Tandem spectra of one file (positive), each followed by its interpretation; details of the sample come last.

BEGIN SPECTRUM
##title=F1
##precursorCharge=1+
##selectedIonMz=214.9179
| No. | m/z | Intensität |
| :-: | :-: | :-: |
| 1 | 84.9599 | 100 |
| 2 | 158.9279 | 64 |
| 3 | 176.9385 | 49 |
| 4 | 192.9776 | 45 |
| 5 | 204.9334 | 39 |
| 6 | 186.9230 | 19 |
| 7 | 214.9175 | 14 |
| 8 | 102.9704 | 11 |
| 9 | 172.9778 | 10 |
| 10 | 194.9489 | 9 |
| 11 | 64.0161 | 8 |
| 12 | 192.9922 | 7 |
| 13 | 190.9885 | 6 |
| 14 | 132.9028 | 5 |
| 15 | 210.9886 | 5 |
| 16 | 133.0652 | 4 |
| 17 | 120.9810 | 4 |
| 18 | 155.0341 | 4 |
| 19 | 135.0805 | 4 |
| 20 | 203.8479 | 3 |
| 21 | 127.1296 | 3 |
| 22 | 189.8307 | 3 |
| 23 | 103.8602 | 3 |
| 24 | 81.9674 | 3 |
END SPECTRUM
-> Reads as inorganic or metal-containing ion. (p = 0.80). Retention 0.2 min.

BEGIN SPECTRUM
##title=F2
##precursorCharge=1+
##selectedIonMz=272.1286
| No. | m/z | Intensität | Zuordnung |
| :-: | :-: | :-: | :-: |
| 1 | 272.1285 | 100 | precursor |
| 2 | 226.0866 | 45 | C14H12NO2+ (loss of C2H6O) |
| 3 | 198.0915 | 33 | C13H12NO+ (loss of C3H6O2) |
| 4 | 244.0971 | 7 | C14H14NO3+ (loss of C2H4) |
| 5 | 248.9008 | 7 |  |
| 6 | 227.0900 | 6 |  |
| 7 | 192.9109 | 6 |  |
| 8 | 90.9767 | 5 |  |
| 9 | 192.1386 | 5 |  |
| 10 | 199.0948 | 5 |  |
| 11 | 91.8919 | 4 |  |
| 12 | 84.9599 | 4 |  |
| 13 | 220.9063 | 4 |  |
| 14 | 174.9003 | 3 |  |
| 15 | 230.8907 | 3 |  |
| 16 | 247.2639 | 2 |  |
| 17 | 238.9165 | 2 |  |
| 18 | 180.9294 | 2 |  |
| 19 | 213.8873 | 2 |  |
| 20 | 118.0837 | 2 |  |
| 21 | 81.9423 | 2 |  |
| 22 | 98.9122 | 2 |  |
| 23 | 61.0447 | 2 |  |
END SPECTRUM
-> C16H18NO3+; most likely C16H17NO3 as [M+H]+. No structure assigned. (p = 0.75). Retention 2.2 min.

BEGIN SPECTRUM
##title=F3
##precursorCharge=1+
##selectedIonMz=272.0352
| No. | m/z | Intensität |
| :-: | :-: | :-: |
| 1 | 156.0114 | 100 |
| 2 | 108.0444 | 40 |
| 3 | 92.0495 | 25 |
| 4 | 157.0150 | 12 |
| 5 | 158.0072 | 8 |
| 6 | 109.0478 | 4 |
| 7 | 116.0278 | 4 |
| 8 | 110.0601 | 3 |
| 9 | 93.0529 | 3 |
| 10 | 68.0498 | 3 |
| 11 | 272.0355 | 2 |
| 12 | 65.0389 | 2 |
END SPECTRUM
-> Ion formula probably C9H11N4O2S2+. The selected precursor is its M+1 isotope peak. (p = 0.55). Retention 2.4 min.

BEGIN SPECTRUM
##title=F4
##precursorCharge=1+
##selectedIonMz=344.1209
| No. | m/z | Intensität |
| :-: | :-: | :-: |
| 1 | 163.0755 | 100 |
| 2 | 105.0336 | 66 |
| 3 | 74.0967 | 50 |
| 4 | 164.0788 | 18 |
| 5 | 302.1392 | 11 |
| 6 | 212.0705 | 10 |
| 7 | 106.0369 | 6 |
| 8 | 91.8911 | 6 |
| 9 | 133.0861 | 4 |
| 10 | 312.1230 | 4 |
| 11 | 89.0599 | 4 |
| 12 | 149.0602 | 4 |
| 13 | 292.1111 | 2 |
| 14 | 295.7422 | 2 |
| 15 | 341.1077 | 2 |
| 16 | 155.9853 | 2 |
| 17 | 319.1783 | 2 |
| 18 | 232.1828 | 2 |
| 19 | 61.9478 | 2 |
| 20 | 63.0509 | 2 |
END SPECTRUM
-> Low-mass fragments fit 74.0967 C4H12N+. Tentative formulas, best first: C18H16F2N3O2+ (53% of fragment height). Retention 2.4 min.

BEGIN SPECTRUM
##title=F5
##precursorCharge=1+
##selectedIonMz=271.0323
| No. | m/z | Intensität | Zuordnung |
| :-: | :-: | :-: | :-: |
| 1 | 156.0116 | 100 | C6H6NO2S+ (*S(=O)(=O)c1ccc(N)cc1) |
| 2 | 108.0446 | 31 | C6H6NO+ |
| 3 | 271.0321 | 15 | precursor |
| 4 | 92.0496 | 13 | C6H6N+ (*c1ccc(N)cc1) |
| 5 | 157.0152 | 7 |  |
| 6 | 90.9768 | 7 |  |
| 7 | 84.9599 | 6 |  |
| 8 | 248.9006 | 6 |  |
| 9 | 116.0278 | 5 | C3H6N3S+ |
| 10 | 192.9103 | 5 |  |
| 11 | 110.0603 | 5 | C6H8NO+ |
| 12 | 111.0443 | 5 | C6H7O2+ |
| 13 | 238.0868 | 5 |  |
| 14 | 192.1388 | 4 |  |
| 15 | 167.1069 | 4 |  |
| 16 | 123.0808 | 3 |  |
| 17 | 133.0651 | 3 |  |
| 18 | 95.0857 | 3 |  |
| 19 | 68.0498 | 3 |  |
| 20 | 152.9071 | 3 |  |
| 21 | 148.1936 | 3 |  |
| 22 | 264.1313 | 3 |  |
| 23 | 113.0638 | 3 |  |
| 24 | 87.0226 | 3 |  |
| 25 | 204.0563 | 3 |  |
| 26 | 167.8356 | 3 |  |
| 27 | 81.0638 | 3 |  |
| 28 | 127.1226 | 2 |  |
| 29 | 107.0815 | 2 |  |
| 30 | 69.0762 | 2 |  |
| 31 | 67.0094 | 2 |  |
END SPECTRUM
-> [M+H]+ of C9H10N4O2S2, probably sulfamethizole, Cc1nnc(NS(=O)(=O)c2ccc(N)cc2)s1. Likely class: Benzene and substituted derivatives. (p = 0.89). Retention 2.5 min.
Ranked candidates for C9H10N4O2S2 [M+H]+: sulfamethizole, Cc1nnc(NS(=O)(=O)c2ccc(N)cc2)s1, p=0.89; something else, p=0.11

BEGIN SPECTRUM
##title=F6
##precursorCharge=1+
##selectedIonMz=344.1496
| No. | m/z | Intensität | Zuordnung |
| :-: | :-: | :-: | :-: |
| 1 | 344.1495 | 100 | precursor |
| 2 | 298.1076 | 72 | C17H16NO4+ (loss of C2H6O) |
| 3 | 312.1232 | 64 | C18H18NO4+ (loss of CH4O) |
| 4 | 198.0915 | 46 | C13H12NO+ |
| 5 | 266.0815 | 44 | C16H12NO3+ (loss of C3H10O2) |
| 6 | 163.0755 | 35 | C10H11O2+ |
| 7 | 105.0336 | 24 | C7H5O+ |
| 8 | 240.1021 | 18 | C15H14NO2+ |
| 9 | 299.1110 | 14 |  |
| 10 | 313.1272 | 12 |  |
| 11 | 199.0944 | 8 |  |
| 12 | 267.0849 | 7 |  |
| 13 | 164.0788 | 7 |  |
| 14 | 106.0369 | 4 |  |
| 15 | 149.0598 | 3 |  |
| 16 | 89.0597 | 2 |  |
| 17 | 91.8912 | 2 |  |
| 18 | 241.1054 | 2 |  |
| 19 | 149.0238 | 2 |  |
| 20 | 272.1279 | 2 |  |
| 21 | 268.0974 | 1 |  |
| 22 | 266.3109 | 1 |  |
| 23 | 254.1173 | 1 |  |
| 24 | 90.9768 | 1 |  |
| 25 | 182.0560 | 1 |  |
| 26 | 284.0934 | 1 |  |
| 27 | 176.1129 | 1 |  |
| 28 | 234.0479 | 1 |  |
| 29 | 76.1074 | 1 |  |
| 30 | 66.0237 | 1 |  |
END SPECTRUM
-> C19H22NO5+; most likely C19H21NO5 as [M+H]+. No structure assigned. (p = 0.89). Retention 2.7 min.

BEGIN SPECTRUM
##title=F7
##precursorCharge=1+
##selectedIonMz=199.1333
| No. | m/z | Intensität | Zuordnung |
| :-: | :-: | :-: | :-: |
| 1 | 128.9509 | 100 |  |
| 2 | 125.0962 | 63 | C8H13O+ (loss of C3H6O2) |
| 3 | 107.0857 | 59 | C8H11+ (loss of C3H8O3) |
| 4 | 81.0701 | 41 | C6H9+ |
| 5 | 158.9616 | 40 |  |
| 6 | 131.9744 | 39 |  |
| 7 | 146.9615 | 33 |  |
| 8 | 123.0805 | 32 | C8H11O+ (loss of C3H8O2) |
| 9 | 135.9455 | 31 |  |
| 10 | 97.1012 | 24 | C7H13+ |
| 11 | 79.0545 | 23 | C6H7+ |
| 12 | 159.9693 | 19 |  |
| 13 | 55.0548 | 18 | C4H7+ |
| 14 | 71.0495 | 18 | C4H7O+ |
| 15 | 88.9686 | 17 |  |
| 16 | 74.0967 | 17 |  |
| 17 | 93.0700 | 16 | C7H9+ |
| 18 | 55.9349 | 16 |  |
| 19 | 67.0547 | 15 | C5H7+ |
| 20 | 121.1014 | 14 | C9H13+ (loss of C2H6O3) |
| 21 | 177.9797 | 13 |  |
| 22 | 97.0648 | 12 | C6H9O+ |
| 23 | 135.1170 | 12 | C10H15+ (loss of CH2O2 + H2O) |
| 24 | 69.0703 | 11 | C5H9+ |
| 25 | 95.0856 | 11 | C7H11+ |
| 26 | 83.0857 | 10 | C6H11+ |
| 27 | 83.0493 | 10 | C5H7O+ |
| 28 | 58.0657 | 10 |  |
| 29 | 107.9505 | 10 |  |
| 30 | 111.0806 | 9 | C7H11O+ (loss of C4H8O2) |
| 31 | 90.9478 | 9 |  |
| 32 | 139.1120 | 9 | C9H15O+ (loss of C2H4O2) |
| 33 | 115.9795 | 9 |  |
| 34 | 181.1224 | 8 | C11H17O2+ (loss of H2O) |
| 35 | 62.9821 | 8 |  |
| 36 | 163.1116 | 8 | C11H15O+ (loss of 2 H2O) |
END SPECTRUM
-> Ion formula C11H19O3+; adduct and structure open. (p = 0.93). Retention 2.8 min.

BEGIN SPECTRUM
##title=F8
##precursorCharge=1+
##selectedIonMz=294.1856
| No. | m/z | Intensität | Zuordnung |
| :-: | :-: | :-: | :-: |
| 1 | 276.1751 | 100 | C20H22N+ (loss of H2O) |
| 2 | 58.0657 | 42 | C3H8N+ dimethyliminium |
| 3 | 231.1173 | 32 | C18H15+ (loss of C2H9NO) |
| 4 | 294.1854 | 27 | precursor |
| 5 | 90.9768 | 26 |  |
| 6 | 277.1782 | 24 |  |
| 7 | 216.0941 | 18 | C17H12+• |
| 8 | 126.1280 | 16 | C8H16N+ |
| 9 | 205.1014 | 14 | C16H13+ (loss of C4H11NO) |
| 10 | 84.0810 | 11 | C5H10N+ |
| 11 | 191.0858 | 11 | C15H11+ |
| 12 | 158.9644 | 10 |  |
| 13 | 72.0812 | 7 | C4H10N+ (*CCN(C)C) |
| 14 | 153.0701 | 6 | C12H9+ |
| 15 | 80.9481 | 6 |  |
| 16 | 232.1211 | 6 |  |
| 17 | 233.1321 | 5 | C18H17+ (loss of C2H7NO) |
| 18 | 215.0856 | 4 |  |
| 19 | 229.1009 | 4 |  |
| 20 | 288.2814 | 4 |  |
| 21 | 91.8910 | 3 |  |
| 22 | 259.1663 | 3 |  |
| 23 | 292.2684 | 3 |  |
| 24 | 127.1174 | 3 |  |
| 25 | 117.0697 | 3 |  |
| 26 | 135.0625 | 3 |  |
END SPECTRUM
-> [M+H]+ of C20H23NO, probably E-10-Hydroxyamitriptyline, CN(C)CCC=C1c2ccccc2CC(O)c2ccccc21. Likely class: Dibenzocycloheptenes. (p = 0.71). Retention 2.9 min.
Ranked candidates for C20H23NO [M+H]+: E-10-Hydroxyamitriptyline, CN(C)CCC=C1c2ccccc2CC(O)c2ccccc21, p=0.71; CN(C)CCCC1(O)c2ccccc2C=Cc2ccccc21, p=0.05; something else, p=0.24

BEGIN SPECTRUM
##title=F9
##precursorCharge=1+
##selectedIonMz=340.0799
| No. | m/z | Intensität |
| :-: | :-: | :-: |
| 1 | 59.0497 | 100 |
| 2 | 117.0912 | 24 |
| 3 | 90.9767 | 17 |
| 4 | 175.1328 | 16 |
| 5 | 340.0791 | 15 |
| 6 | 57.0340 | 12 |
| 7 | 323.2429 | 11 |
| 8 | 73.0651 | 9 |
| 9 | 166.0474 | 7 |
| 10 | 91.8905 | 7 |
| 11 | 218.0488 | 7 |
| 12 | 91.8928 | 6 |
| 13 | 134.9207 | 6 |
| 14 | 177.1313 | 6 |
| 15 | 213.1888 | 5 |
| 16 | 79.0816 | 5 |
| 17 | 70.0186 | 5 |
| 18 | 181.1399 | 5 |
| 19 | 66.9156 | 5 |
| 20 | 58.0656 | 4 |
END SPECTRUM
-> Low-mass fragments fit 117.0912 C6H13O2+, 73.0651 C4H9O+, 59.0497 C3H7O+, 57.0340 C3H5O+. Tentative formulas, best first: C11H19NO9P+ (49% of fragment height). Retention 3.3 min.

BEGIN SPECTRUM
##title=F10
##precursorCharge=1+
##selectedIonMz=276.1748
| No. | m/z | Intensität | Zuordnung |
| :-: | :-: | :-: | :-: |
| 1 | 276.1750 | 100 | precursor |
| 2 | 91.0544 | 54 | C7H7+ |
| 3 | 233.1328 | 50 | C18H17+ (loss of C2H5N) |
| 4 | 157.0497 | 43 |  |
| 5 | 105.0701 | 38 | C8H9+ |
| 6 | 117.0700 | 38 | C9H9+ |
| 7 | 231.1171 | 31 | C18H15+ (loss of C2H7N) |
| 8 | 191.0856 | 29 | C15H11+ (loss of C5H11N) |
| 9 | 84.0810 | 28 | C5H10N+ |
| 10 | 58.0656 | 26 | C3H8N+ |
| 11 | 216.0939 | 19 | C17H12+• |
| 12 | 205.1016 | 14 | C16H13+ (loss of C4H9N) |
| 13 | 155.0856 | 10 | C12H11+ |
| 14 | 213.9228 | 9 |  |
| 15 | 179.0858 | 7 | C14H11+ (loss of C6H11N) |
| 16 | 133.0496 | 7 |  |
| 17 | 218.1100 | 7 | C17H14+• |
| 18 | 199.0962 | 6 |  |
| 19 | 232.1201 | 6 |  |
| 20 | 171.1381 | 6 |  |
| 21 | 153.0700 | 5 | C12H9+ |
| 22 | 129.0186 | 4 |  |
| 23 | 215.0853 | 4 |  |
| 24 | 90.9767 | 4 |  |
| 25 | 105.0185 | 3 |  |
| 26 | 197.7830 | 3 |  |
| 27 | 115.0545 | 3 | C9H7+ |
| 28 | 81.9584 | 3 |  |
| 29 | 215.1424 | 3 |  |
| 30 | 203.0851 | 3 | C16H11+ (loss of C4H11N) |
| 31 | 123.0802 | 3 |  |
| 32 | 211.9000 | 3 |  |
| 33 | 178.0785 | 3 |  |
| 34 | 129.0704 | 3 | C10H9+ |
| 35 | 123.1033 | 3 |  |
| 36 | 104.1236 | 3 |  |
END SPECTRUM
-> C20H22N+; most likely C20H21N as [M+H]+. No structure assigned. Likely class: Dibenzocycloheptenes. (p = 0.76). Retention 3.6 min.

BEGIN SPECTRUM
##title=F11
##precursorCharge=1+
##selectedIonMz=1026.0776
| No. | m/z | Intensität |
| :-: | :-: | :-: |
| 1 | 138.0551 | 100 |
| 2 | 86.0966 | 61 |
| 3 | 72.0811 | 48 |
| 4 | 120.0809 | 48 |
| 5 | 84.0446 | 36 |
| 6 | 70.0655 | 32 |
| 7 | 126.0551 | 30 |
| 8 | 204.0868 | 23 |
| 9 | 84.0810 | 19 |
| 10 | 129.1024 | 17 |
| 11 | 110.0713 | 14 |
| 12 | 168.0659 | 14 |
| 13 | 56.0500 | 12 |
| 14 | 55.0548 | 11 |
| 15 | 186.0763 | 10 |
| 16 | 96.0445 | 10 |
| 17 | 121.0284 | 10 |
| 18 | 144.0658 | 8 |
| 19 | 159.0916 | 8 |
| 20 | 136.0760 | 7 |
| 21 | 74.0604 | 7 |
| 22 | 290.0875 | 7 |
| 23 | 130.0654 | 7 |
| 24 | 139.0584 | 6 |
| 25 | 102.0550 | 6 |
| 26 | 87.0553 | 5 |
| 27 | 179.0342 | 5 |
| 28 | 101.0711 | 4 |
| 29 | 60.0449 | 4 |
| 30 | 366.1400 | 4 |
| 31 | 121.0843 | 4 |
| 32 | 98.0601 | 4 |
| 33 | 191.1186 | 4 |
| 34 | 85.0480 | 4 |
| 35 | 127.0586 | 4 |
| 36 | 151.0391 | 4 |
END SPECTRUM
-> Low-mass fragments fit 168.0659 C8H10NO3+, 159.0916 C10H11N2+, 144.0658 C6H10NO3+, 138.0551 C7H8NO2+, 136.0760 C8H10NO+, 130.0654 C9H8N+, 129.1024 C6H13N2O+, 126.0551 C6H8NO2+, 120.0809 C8H10N+, 110.0713 C5H8N3+, 102.0550 C4H8NO2+, 96.0445 C5H6NO+, 87.0553 C3H7N2O+, 86.0966 C5H12N+, 84.0810 C5H10N+, 84.0446 C4H6NO+, 74.0604 C3H8NO+, 72.0811 C4H10N+, 70.0655 C4H8N+, 56.0500 C3H6N+, 55.0548 C4H7+. Often a marker: 120.0809 (phenylalanine immonium), 86.0966 (leucine or isoleucine immonium), 84.0810 (lysine or pipecolate immonium); isomers are possible. Retention 4.1 min.

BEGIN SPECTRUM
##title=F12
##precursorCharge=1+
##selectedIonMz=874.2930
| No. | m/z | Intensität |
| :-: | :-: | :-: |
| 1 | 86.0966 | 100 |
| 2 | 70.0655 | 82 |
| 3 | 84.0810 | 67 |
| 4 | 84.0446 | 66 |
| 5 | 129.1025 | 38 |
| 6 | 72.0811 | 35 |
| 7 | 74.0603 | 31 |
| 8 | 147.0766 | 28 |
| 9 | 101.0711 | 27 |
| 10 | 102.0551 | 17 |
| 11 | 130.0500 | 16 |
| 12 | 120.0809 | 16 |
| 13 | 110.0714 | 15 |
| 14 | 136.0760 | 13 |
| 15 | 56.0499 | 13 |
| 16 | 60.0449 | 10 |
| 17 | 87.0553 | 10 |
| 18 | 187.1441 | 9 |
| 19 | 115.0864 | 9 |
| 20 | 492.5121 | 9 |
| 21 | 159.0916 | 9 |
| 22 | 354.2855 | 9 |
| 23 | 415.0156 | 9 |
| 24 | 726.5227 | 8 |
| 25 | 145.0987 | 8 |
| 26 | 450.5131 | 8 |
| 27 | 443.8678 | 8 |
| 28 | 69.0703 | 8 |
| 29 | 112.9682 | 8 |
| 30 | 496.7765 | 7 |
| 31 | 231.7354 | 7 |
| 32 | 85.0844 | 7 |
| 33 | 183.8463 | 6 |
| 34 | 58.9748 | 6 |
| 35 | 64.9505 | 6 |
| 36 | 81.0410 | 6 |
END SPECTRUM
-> Low-mass fragments fit 159.0916 C10H11N2+, 147.0766 C5H11N2O3+, 136.0760 C8H10NO+, 130.0500 C5H8NO3+, 129.1025 C6H13N2O+, 120.0809 C8H10N+, 115.0864 C5H11N2O+, 110.0714 C5H8N3+, 102.0551 C4H8NO2+, 101.0711 C4H9N2O+, 87.0553 C3H7N2O+, 86.0966 C5H12N+, 84.0810 C5H10N+, 84.0446 C4H6NO+, 74.0603 C3H8NO+, 72.0811 C4H10N+, 70.0655 C4H8N+, 69.0703 C5H9+, 60.0449 C2H6NO+, 56.0499 C3H6N+. Often a marker: 120.0809 (phenylalanine immonium), 86.0966 (leucine or isoleucine immonium), 84.0810 (lysine or pipecolate immonium); isomers are possible. Retention 4.2 min.

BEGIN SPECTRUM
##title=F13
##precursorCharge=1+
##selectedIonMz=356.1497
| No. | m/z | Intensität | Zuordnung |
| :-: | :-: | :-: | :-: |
| 1 | 324.1235 | 100 | C19H18NO4+ (loss of CH4O) |
| 2 | 328.1184 | 92 | C18H18NO5+ (loss of C2H4) |
| 3 | 310.1075 | 30 | C18H16NO4+ (loss of C2H6O) |
| 4 | 90.9768 | 27 |  |
| 5 | 325.1267 | 22 |  |
| 6 | 296.0920 | 18 | C17H14NO4+ (loss of C3H8O) |
| 7 | 220.9349 | 13 |  |
| 8 | 329.1215 | 12 |  |
| 9 | 252.1019 | 8 | C16H14NO2+ |
| 10 | 302.6680 | 6 |  |
| 11 | 311.1104 | 6 |  |
| 12 | 245.1005 | 6 |  |
| 13 | 179.0002 | 5 |  |
| 14 | 67.8838 | 5 |  |
| 15 | 249.1887 | 5 |  |
| 16 | 197.1243 | 5 |  |
| 17 | 78.0198 | 5 |  |
| 18 | 100.0608 | 4 |  |
| 19 | 95.0986 | 4 |  |
| 20 | 68.9703 | 4 |  |
END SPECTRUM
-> Ion formula probably C20H22NO5+. (p = 0.83). Retention 4.3 min.

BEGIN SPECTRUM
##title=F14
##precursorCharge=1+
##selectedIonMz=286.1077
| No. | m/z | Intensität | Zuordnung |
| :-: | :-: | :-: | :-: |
| 1 | 268.0972 | 100 | C16H14NO3+ (loss of H2O) |
| 2 | 286.1078 | 45 | precursor |
| 3 | 269.1006 | 18 |  |
| 4 | 212.1073 | 2 |  |
END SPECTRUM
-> [M+H]+ of C16H15NO4, probably Coumarin 343, O=C(O)c1cc2cc3c4c(c2oc1=O)CCCN4CCC3. Likely class: Coumarins and derivatives. (p = 0.82). Retention 4.5 min.
Ranked candidates for C16H15NO4 [M+H]+: Coumarin 343, O=C(O)c1cc2cc3c4c(c2oc1=O)CCCN4CCC3, p=0.82; something else, p=0.18

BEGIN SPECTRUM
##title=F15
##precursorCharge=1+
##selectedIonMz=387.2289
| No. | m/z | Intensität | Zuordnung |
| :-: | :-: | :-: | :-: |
| 1 | 74.0968 | 100 | C4H12N+ |
| 2 | 268.0972 | 62 |  |
| 3 | 286.1077 | 27 | C16H16NO4+ |
| 4 | 314.1391 | 11 | C18H20NO4+ (loss of C4H11N) |
| 5 | 269.1006 | 10 |  |
| 6 | 75.1001 | 4 |  |
| 7 | 287.1110 | 4 |  |
| 8 | 315.1436 | 3 |  |
| 9 | 90.9767 | 2 |  |
END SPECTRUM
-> C22H31N2O4+; most likely C22H30N2O4 as [M+H]+. No structure assigned. (p = 0.90). Retention 4.5 min.

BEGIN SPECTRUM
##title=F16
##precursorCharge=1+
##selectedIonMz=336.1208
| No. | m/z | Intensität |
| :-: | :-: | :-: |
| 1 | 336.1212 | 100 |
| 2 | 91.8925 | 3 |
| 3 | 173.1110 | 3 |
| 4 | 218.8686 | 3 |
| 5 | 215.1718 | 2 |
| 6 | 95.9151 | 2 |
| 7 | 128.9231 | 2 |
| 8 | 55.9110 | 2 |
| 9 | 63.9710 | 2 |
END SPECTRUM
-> Ion formula C18H19NNaO4+; adduct and structure open. This ion alone may not settle the call. Retention 4.7 min.

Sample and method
Instrument: Q Exactive
Preparation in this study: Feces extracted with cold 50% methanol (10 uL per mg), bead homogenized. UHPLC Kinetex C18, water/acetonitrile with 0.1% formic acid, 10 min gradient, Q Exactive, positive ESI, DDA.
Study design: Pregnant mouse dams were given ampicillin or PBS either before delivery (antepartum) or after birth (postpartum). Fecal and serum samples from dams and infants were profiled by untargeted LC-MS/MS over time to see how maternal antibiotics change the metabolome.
This injection: method: C18 positive mode DDA Q Exactive; run type: pooled QC
Title: Maternal Infant Mouse Antibiotics
Keywords: antibiotics, milk
